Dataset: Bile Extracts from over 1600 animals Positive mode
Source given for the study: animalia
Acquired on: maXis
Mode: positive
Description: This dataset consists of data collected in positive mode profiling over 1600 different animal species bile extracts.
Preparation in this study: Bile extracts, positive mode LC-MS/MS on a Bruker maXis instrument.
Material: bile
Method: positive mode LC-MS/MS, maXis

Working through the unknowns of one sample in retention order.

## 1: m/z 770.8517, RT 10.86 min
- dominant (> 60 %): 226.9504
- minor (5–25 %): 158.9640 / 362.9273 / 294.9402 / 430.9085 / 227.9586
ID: Likely salt cluster ion: C11H7O18F6Na10+. Estimated probability 0.90.

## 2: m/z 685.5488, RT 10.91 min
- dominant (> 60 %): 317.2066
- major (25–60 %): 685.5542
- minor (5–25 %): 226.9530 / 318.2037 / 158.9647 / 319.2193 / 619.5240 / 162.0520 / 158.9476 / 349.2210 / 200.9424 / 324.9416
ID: Likely formula C45H74O3 ([M+Na]+, ion C45H74NaO3+). This scan alone may not settle the call. Estimated probability 0.74.
Fragment ions: 685.5542 = C45H74NaO3+ (precursor); 317.2066 = C18H30NaO3+

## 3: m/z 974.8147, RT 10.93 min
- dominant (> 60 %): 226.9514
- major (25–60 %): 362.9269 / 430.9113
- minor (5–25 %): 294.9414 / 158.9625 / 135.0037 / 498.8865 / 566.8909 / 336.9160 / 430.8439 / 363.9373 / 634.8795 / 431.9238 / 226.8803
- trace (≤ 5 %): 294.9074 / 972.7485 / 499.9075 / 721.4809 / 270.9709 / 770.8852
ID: Best ion formula, uncertain: C63H108NO6+. This scan alone may not settle the call. Much of the strong signal is not assigned to this ion.

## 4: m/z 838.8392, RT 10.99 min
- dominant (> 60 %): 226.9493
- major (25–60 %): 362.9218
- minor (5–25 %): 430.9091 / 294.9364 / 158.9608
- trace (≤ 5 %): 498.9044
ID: Likely salt cluster ion: C12H8O20F6Na11+. Estimated probability 0.89.

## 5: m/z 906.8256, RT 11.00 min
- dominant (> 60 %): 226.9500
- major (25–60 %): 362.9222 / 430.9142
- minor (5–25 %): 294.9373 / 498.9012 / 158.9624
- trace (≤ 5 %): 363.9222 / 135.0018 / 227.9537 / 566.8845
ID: Likely salt cluster ion: C13H13O26Na14+. Estimated probability 0.90.

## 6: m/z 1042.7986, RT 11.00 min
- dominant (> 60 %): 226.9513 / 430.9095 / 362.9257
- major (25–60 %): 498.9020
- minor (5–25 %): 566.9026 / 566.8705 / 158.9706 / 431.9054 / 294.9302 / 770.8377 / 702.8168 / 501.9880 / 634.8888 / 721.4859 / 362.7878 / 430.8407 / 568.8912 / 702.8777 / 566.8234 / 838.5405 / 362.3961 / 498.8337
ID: Likely salt cluster ion: C15H13O28F3Na15+. Estimated probability 0.70.

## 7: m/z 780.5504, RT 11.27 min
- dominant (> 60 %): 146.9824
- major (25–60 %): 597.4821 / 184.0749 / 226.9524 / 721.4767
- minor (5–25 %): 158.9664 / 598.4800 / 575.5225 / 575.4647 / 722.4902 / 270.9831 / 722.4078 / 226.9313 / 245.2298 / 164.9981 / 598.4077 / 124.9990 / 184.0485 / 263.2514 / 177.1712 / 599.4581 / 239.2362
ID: Likely the lipid PC 36:5 (C44H78NO8P, [M+H]+). Estimated probability 0.76.
Fragment ions: 721.4767 = C41H70O8P+ (loss of C3H9N); 575.4647 = C36H63O5+; 239.2362 = C16H31O+; 146.9824 = C4H4O4P+; 124.9990 = C2H6O4P+

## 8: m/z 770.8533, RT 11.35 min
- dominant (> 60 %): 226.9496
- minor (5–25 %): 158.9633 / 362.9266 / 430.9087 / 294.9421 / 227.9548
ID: Likely salt cluster ion: C11H7O18F6Na10+. Estimated probability 0.90.

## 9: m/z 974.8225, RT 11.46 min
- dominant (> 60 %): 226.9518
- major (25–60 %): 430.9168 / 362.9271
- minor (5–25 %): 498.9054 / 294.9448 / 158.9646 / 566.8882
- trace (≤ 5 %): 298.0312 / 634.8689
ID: Likely salt cluster ion: C14H14O28Na15+. Estimated probability 0.65.

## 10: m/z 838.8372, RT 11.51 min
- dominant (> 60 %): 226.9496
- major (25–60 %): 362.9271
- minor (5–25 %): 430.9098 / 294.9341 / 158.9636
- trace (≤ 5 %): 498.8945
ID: Likely salt cluster ion: C12H8O20F6Na11+. Estimated probability 0.89.

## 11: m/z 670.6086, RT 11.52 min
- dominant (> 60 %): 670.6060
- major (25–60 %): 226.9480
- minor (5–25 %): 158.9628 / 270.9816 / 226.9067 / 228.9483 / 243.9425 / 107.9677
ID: Reads as inorganic or metal-containing ion. This scan alone may not settle the call. Estimated probability 0.74.

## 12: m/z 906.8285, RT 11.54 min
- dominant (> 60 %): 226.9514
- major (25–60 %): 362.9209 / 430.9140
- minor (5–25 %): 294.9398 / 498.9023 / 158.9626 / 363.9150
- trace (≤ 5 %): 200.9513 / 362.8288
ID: Likely salt cluster ion: C13H13O26Na14+. Estimated probability 0.90.

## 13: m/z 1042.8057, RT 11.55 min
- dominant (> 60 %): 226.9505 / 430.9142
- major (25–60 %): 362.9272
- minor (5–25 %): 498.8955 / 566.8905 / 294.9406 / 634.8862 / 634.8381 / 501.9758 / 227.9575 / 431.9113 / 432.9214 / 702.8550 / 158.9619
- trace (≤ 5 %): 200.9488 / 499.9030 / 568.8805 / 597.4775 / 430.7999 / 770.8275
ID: Likely salt cluster ion: C15H11O26F6Na14+. Estimated probability 0.94.

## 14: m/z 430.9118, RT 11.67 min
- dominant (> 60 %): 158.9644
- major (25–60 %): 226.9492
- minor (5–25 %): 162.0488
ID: Reads as inorganic or metal-containing ion. Estimated probability 0.80.

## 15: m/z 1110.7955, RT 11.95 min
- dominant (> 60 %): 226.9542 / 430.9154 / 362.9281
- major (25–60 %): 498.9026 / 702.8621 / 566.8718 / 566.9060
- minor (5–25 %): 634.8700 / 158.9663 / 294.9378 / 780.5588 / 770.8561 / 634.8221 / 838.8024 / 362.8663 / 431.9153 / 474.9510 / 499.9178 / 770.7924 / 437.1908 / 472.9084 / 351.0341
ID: Likely salt cluster ion: C16H12O28F6Na15+. Estimated probability 0.90.

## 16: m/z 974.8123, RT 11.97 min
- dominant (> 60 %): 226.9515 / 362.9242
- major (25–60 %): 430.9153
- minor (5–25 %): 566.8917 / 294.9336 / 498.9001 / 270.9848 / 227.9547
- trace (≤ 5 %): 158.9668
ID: Likely salt cluster ion: C14H14O28Na15+. Estimated probability 0.65.

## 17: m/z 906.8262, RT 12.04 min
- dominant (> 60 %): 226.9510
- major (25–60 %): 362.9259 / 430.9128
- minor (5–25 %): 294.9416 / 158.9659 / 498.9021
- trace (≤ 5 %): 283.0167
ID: Likely salt cluster ion: C13H13O26Na14+. Estimated probability 0.90.

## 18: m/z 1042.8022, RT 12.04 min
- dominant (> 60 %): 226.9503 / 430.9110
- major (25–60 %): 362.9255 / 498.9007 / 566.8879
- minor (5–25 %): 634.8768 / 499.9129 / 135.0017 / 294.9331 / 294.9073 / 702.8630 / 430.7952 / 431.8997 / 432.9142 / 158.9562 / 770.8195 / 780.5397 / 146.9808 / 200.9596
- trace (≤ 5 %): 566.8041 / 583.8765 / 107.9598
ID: Likely salt cluster ion: C15H13O28F3Na15+. Estimated probability 0.95.

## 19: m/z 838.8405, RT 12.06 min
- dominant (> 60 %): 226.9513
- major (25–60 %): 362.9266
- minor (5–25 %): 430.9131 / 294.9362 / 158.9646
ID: Likely salt cluster ion: C12H8O20F6Na11+. Estimated probability 0.89.

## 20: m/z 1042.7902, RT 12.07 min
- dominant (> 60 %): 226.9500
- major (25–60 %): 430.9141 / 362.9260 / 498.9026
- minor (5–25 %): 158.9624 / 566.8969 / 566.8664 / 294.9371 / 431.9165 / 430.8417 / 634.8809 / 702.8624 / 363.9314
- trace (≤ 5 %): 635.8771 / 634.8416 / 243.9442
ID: Likely salt cluster ion: C15H13O28F3Na15+. Estimated probability 0.95.

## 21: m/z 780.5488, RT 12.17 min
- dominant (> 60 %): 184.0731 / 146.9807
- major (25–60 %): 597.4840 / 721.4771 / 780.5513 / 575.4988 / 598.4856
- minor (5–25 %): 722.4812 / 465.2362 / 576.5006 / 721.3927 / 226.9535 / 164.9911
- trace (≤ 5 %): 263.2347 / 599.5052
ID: Best ion formula, uncertain: C42H80NNaO8P+. Class: Glycerophospholipids. Estimated probability 0.62.
Fragment ions: 780.5513 = C42H80NNaO8P+ (precursor); 721.4771 = C39H71NaO8P+ (loss of C3H9N); 465.2362 = C23H39NaO6P+; 164.9911 = C2H7NaO5P+; 146.9807 = C2H5NaO4P+

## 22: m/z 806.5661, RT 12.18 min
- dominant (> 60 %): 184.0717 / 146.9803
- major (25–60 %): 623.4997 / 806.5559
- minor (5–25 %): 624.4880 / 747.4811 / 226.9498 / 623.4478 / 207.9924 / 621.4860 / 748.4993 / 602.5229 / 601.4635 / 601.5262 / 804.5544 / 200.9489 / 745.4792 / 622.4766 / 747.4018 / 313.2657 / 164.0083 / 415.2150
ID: Likely formula C46H80NO8P ([M+H]+, ion C46H81NO8P+). Estimated probability 0.84.

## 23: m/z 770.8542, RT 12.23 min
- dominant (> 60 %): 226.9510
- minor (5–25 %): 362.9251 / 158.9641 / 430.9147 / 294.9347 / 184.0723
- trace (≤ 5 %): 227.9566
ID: Likely salt cluster ion: C11H7O18F6Na10+. This scan alone may not settle the call. Estimated probability 0.87.

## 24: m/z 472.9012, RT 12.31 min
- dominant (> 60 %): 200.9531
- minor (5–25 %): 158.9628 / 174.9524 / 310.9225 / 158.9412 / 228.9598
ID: Reads as inorganic or metal-containing ion. Estimated probability 0.80.
